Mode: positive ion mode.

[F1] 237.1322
strong (>30%): 110.0709 [C5H8N3+] 164.1167 [C9H14N3+ (C2H3NO2 lost)]
medium (5-30%): 95.0600 [C5H7N2+] 111.0709 165.1245 166.0607 [C7H8N3O2+ (C4H9N lost)] 220.1133 235.1211 237.1326 [C11H17N4O2+ (precursor)]
weak (<5%): 209.1395 [C10H17N4O+ (CO lost)]
Which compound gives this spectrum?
Ion C11H17N4O2+, likely [M+H]+ of C11H16N4O2; structure open. This scan alone may not settle the call. Elutes at 184 s.

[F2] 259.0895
strong (>30%): 149.0689 167.0800 [C8H11N2O2+ (C2H4O4 lost)] 195.0765 [C9H11N2O3+ (CH2O2 + H2O lost)] 213.0863 [C9H13N2O4+ (CH2O2 lost)] 259.0911 [C10H15N2O6+ (precursor)]
medium (5-30%): 121.0734 141.0680 169.0950 196.0824 197.0881
Identity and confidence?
Ion C10H15N2O6+, likely [M+H]+ of C10H14N2O6; structure open. This scan alone may not settle the call. Elutes at 204 s.

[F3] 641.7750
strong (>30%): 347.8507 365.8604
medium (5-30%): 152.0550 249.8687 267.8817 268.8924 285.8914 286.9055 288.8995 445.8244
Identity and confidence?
Reads as inorganic or metal-containing ion. Elutes at 249 s.

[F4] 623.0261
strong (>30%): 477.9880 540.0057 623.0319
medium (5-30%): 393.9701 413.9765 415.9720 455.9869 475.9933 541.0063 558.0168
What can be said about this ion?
Reads as inorganic or metal-containing ion. Elutes at 256 s.

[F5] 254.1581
strong (>30%): 167.1165 194.1276 [C10H16N3O+ (CH4N2O lost)] 195.1127 [C10H15N2O2+ (CH5N3 lost)]
medium (5-30%): 98.0611 [C5H8NO+] 125.0708 [C6H9N2O+] 126.0742 166.1327 [C9H16N3+ (C2H4N2O2 lost)] 168.1191 196.1146 254.1593 [C11H20N5O2+ (precursor)]
Best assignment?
[M+H]+ of C11H19N5O2; a weak lead is Verpacamide A, NC(N)=NCCCC1NC(=O)C2CCCN2C1=O or something close to it. Class: Carboxylic acids and derivatives. This scan alone may not settle the call. Elutes at 290 s.
Possible structures for C11H19N5O2 [M+H]+ (probability): 0.55 Verpacamide A, NC(N)=NCCCC1NC(=O)C2CCCN2C1=O; 0.45 other

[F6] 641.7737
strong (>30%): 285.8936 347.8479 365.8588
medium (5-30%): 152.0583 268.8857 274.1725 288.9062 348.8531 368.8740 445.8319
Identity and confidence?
Reads as inorganic or metal-containing ion. This scan alone may not settle the call. Elutes at 291 s.

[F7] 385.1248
strong (>30%): 134.0262 [C4H8NO2S+ (piece *SCCC(N)C(=O)O)] 136.0622 179.1176 [C10H15N2O+] 207.1127 [C11H15N2O2+] 209.1277 [C11H17N2O2+] 238.1544 [C12H20N3O2+] 304.1658
medium (5-30%): 181.1366 334.1797 352.1830
Which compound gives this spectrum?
[M+H]+ of C14H20N6O5S, probably S-adenosylhomocysteine, Nc1ncnc2c1ncn2C1OC(CSCCC(N)C(=O)O)C(O)C1O. Elutes at 294 s.
Possible structures for C14H20N6O5S [M+H]+ (probability): 0.71 S-adenosylhomocysteine, Nc1ncnc2c1ncn2C1OC(CSCCC(N)C(=O)O)C(O)C1O; 0.29 other

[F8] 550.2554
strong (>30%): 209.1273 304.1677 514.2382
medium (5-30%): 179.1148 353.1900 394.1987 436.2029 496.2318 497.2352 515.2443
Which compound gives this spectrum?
Precursor loses 2 H2O to 514.2382. No formula scored well. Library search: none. Elutes at 303 s.

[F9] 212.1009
strong (>30%): 125.0705 [C6H9N2O+ (C3H5NO2 lost)]
medium (5-30%): 116.0716 [C5H10NO2+ (C4H4N2O lost)] 127.0733 132.9751 153.0711 154.0642 166.0956 [C8H12N3O+ (CH2O2 lost)] 166.9414 182.0390 195.0742 [C9H11N2O3+ (NH3 lost)]
Best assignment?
Ion C9H14N3O3+, likely [M+H]+ of C9H13N3O3; structure open. Class: Carboxylic acids and derivatives. This scan alone may not settle the call. Elutes at 307 s.

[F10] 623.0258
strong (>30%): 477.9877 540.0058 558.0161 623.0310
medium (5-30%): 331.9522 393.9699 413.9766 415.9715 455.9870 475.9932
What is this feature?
Reads as inorganic or metal-containing ion. Elutes at 319 s.

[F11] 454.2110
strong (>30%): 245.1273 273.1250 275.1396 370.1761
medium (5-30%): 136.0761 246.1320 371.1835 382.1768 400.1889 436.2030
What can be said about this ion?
Precursor loses H2O to 436.2030. Ranked ion formulas (unconfirmed): C19H38NO7P2+ 0.62. The first would be C19H37NO7P2 as [M+H]+. Assuming C19H38NO7P2+: main product ions: 436.2030 C19H36NO6P2+, 275.1396 C13H24O4P+, 273.1250 C13H22O4P+, 245.1273 C12H22O3P+, 136.0761 C8H10NO+. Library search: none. Elutes at 323 s.

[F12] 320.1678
strong (>30%): 261.1228 [C14H17N2O3+ (CH5N3 lost)]
medium (5-30%): 98.0597 [C5H8NO+] 155.0807 [C7H11N2O2+] 216.1022 [C13H14NO2+] 233.1290 [C13H17N2O2+ (C2H5N3O lost)] 234.1301 262.1267 303.1421 [C15H19N4O3+ (NH3 lost)] 320.1700 [C15H22N5O3+ (precursor)]
weak (<5%): 217.1070
Which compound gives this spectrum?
[M+H]+ of C15H21N5O3; a weak lead is N=C(N)NCCCC1NC(=O)C(Cc2ccc(O)cc2)NC1=O or something close to it. Elutes at 377 s.
Possible structures for C15H21N5O3 [M+H]+ (probability): 0.66 N=C(N)NCCCC1NC(=O)C(Cc2ccc(O)cc2)NC1=O; 0.34 other

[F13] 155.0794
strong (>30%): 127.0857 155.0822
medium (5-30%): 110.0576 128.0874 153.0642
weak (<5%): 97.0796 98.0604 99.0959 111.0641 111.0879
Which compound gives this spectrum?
Precursor loses CO to 127.0857, CH3NO to 110.0576. No formula scored well. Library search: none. Elutes at 395 s.

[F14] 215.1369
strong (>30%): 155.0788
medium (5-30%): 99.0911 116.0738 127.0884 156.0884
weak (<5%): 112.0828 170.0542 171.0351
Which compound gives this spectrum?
Fragments with one fitting formula: 99.0911 C5H11N2+. No formula scored well. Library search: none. Elutes at 401 s.

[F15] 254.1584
strong (>30%): 195.1123 [C10H15N2O2+ (CH5N3 lost)]
medium (5-30%): 125.0699 [C6H9N2O+] 136.0614 [C5H6N5+] 167.1173 [C9H15N2O+ (C2H5N3O lost)] 194.1295 [C10H16N3O+ (CH4N2O lost)] 196.1139 254.1593 [C11H20N5O2+ (precursor)]
weak (<5%): 98.0594 [C5H8NO+]
Which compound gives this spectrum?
[M+H]+ of C11H19N5O2; a weak lead is Verpacamide A, NC(N)=NCCCC1NC(=O)C2CCCN2C1=O or something close to it. Elutes at 431 s.
Possible structures for C11H19N5O2 [M+H]+ (probability): 0.45 Verpacamide A, NC(N)=NCCCC1NC(=O)C2CCCN2C1=O; 0.55 other

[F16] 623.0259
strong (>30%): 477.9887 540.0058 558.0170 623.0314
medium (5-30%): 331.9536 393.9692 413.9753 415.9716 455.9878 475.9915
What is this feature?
Reads as inorganic or metal-containing ion. Elutes at 444 s.

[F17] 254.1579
strong (>30%): 195.1122 [C10H15N2O2+ (CH5N3 lost)]
medium (5-30%): 98.0598 [C5H8NO+] 125.0686 136.0644 137.0609 [C8H9O2+] 167.1186 [C9H15N2O+ (C2H5N3O lost)] 169.1360 196.1149 197.1259
weak (<5%): 127.0895
Annotation?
[M+H]+ of C11H19N5O2; a weak lead is Verpacamide A, NC(N)=NCCCC1NC(=O)C2CCCN2C1=O or something close to it. Elutes at 458 s.
Possible structures for C11H19N5O2 [M+H]+ (probability): 0.61 Verpacamide A, NC(N)=NCCCC1NC(=O)C2CCCN2C1=O; 0.39 other

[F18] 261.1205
strong (>30%): 107.0504 [C7H7O+] 120.0802 [C8H10N+] 136.0772 [C8H10NO+] 170.0672 187.1220 [C12H15N2+ (C2H2O3 lost)]
medium (5-30%): 154.0731 155.0815 [C7H11N2O2+] 160.1123 [C11H14N+] 215.1160 [C13H15N2O+ (CH2O2 lost)] 216.1154
What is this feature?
Ion formula probably C14H17N2O3+. This scan alone may not settle the call. Elutes at 532 s.
Possible structures for C14H16N2O3 [M+H]+ (probability): 0.29 cyclo(Phe-4-Hyp), O=C1C(Cc2ccccc2)N=C(O)C2CC(O)CN12; 0.07 cyclo(-L-Phe-D-6-Hyp), O=C1C(Cc2ccccc2)N=C(O)C2(O)CCCN12; 0.04 3S-hydroxylcyclo(S-Pro-S-Phe), O=C1NC(Cc2ccccc2)C(=O)N2C(O)CCC12; 0.60 other

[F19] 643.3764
strong (>30%): 127.0856 [C6H11N2O+] 155.0805 [C7H11N2O2+] 183.1489 [C10H19N2O+] 211.1429 [C11H19N2O2+] 342.2370
medium (5-30%): 229.1544 [C11H21N2O3+] 284.1332 [C11H18N5O4+] 302.1478 343.2440 484.2955
What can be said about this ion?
[M+H]+ of C33H50N6O7; a weak lead is CCC(C)C(NC(=O)C1CCCN1C(=O)C(Cc1ccccc1)NC(=O)C1CCCN1C(=O)CN)C(=O)NC(CC(C)C)C(=O)O or something close to it. Class: Polypeptides. Elutes at 543 s.
Possible structures for C33H50N6O7 [M+H]+ (probability): 0.09 CCC(C)C(NC(=O)C(NC(=O)C1CCCN1C(=O)C(Cc1ccccc1)NC(=O)C1CCCN1C(=O)CN)C(C)CC)C(=O)O; 0.03 CCC(C)C(NC(=O)C1CCCN1C(=O)C(Cc1ccccc1)NC(=O)C1CCCN1C(=O)CN)C(=O)NC(CC(C)C)C(=O)O; 0.88 other

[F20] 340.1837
strong (>30%): 181.0965 [C9H13N2O2+] 209.0917 [C10H13N2O3+]
medium (5-30%): 182.0976 229.1522 [C11H21N2O3+]
weak (<5%): 132.1016 180.0930
What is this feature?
Ion C16H26N3O5+, likely [M+H]+ of C16H25N3O5; structure open. This scan alone may not settle the call. Elutes at 549 s.

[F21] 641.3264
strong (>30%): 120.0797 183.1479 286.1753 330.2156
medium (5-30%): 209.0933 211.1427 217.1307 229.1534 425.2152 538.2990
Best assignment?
No formula scored well. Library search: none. Elutes at 574 s.

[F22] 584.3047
strong (>30%): 120.0812 [C8H10N+] 229.1538 [C11H21N2O3+]
medium (5-30%): 181.0967 [C9H13N2O2+] 183.1488 [C10H19N2O+] 209.0872 [C5H13N4O5+] 230.1574 245.1304 330.2159 356.1511 [C20H22NO5+] 376.2227
Identity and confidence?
Ion C30H42N5O7+, likely [M+H]+ of C30H41N5O7; structure open. Elutes at 579 s.

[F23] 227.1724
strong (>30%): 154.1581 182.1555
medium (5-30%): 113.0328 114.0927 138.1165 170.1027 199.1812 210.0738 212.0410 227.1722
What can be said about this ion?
Fragments with one fitting formula: 154.1581 C10H20N+, 113.0328 C4H5N2O2+. No formula scored well. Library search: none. Elutes at 582 s.

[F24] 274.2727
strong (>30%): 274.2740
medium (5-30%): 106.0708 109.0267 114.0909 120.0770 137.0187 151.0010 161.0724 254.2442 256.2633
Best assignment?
Ion formula probably C16H36NO2+. This scan alone may not settle the call. Elutes at 582 s.

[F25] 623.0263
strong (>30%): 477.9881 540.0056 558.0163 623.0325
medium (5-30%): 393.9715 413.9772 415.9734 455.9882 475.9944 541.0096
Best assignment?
Reads as inorganic or metal-containing ion. Elutes at 605 s.

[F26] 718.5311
strong (>30%): 577.5193 [C37H69O4+] 578.5260 [C33H73NO4P+]
medium (5-30%): 152.0592 239.2301 244.1309 247.2411 [C18H31+] 268.1233 282.2779 [C18H36NO+] 401.2512 579.5275
Best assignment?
A weak lead: PE 34:1, C39H76NO8P, [M+H]+. Elutes at 609 s.

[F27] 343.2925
strong (>30%): 141.1000 240.2327 [C15H30NO+]
medium (5-30%): 113.1083 [C6H13N2+] 169.0972 [C8H13N2O2+] 194.0776 211.1049 241.2317
weak (<5%): 168.0586 212.1048 284.1262
Identity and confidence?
Ion formula probably C19H39N2O3+. Elutes at 609 s.

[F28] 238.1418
strong (>30%): 178.1221 [C11H16NO+ (C2H4O2 lost)]
medium (5-30%): 109.0614 135.1008 [C6H15O3+] 136.1119 [C9H14N+] 148.0752 [C9H10NO+ (C4H10O2 lost)] 179.1245 220.0109 238.1457 [C13H20NO3+ (precursor)]
weak (<5%): 158.9582 180.1310
What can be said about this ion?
Ion C13H20NO3+, likely [M+H]+ of C13H19NO3; structure open. This scan alone may not settle the call. Elutes at 633 s.

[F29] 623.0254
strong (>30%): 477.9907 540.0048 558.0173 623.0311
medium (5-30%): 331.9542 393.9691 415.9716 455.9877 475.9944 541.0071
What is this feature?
Reads as inorganic or metal-containing ion. Elutes at 636 s.

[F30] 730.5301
strong (>30%): 589.5204 [C38H69O4+] 590.5174 [C37H68NO4+]
medium (5-30%): 97.1008 [C7H13+] 149.1310 [C11H17+] 294.2786 [C19H36NO+] 339.2864 [C21H39O3+] 591.5316 727.3209
weak (<5%): 135.0793 [C9H11O+] 575.5020
Best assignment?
Ion formula probably C40H77NO8P+. This scan alone may not settle the call. Elutes at 647 s.

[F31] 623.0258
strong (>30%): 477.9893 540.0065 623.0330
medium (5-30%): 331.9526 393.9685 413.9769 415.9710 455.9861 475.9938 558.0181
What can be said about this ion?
Reads as inorganic or metal-containing ion. Elutes at 668 s.

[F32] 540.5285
strong (>30%): 256.2625 [C16H34NO+] 282.2784 [C18H36NO+] 283.2768 284.2934 [C18H38NO+] 311.2940 [C20H39O2+] 540.5338 [C34H70NO3+ (precursor)]
medium (5-30%): 257.2696 274.2724 [C16H36NO2+] 285.2980 312.3008
Annotation?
Ion formula probably C34H70NO3+. This scan alone may not settle the call. Elutes at 695 s.

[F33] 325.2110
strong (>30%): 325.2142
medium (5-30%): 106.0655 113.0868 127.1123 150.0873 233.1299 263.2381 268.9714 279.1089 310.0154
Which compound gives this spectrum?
Composition C20H30NaO2+; not identified further. This ion alone may not settle the call. Elutes at 697 s.

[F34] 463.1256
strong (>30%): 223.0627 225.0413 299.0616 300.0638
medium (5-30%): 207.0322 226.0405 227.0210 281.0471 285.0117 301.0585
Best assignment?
No formula scored well. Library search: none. Elutes at 698 s.

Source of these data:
Species named by the depositors: Colostethus panamansis
Mass spectrometer: maXis
Medium: R2A broth
Setting: ventral skin
Extract: ethyl acetate
Study: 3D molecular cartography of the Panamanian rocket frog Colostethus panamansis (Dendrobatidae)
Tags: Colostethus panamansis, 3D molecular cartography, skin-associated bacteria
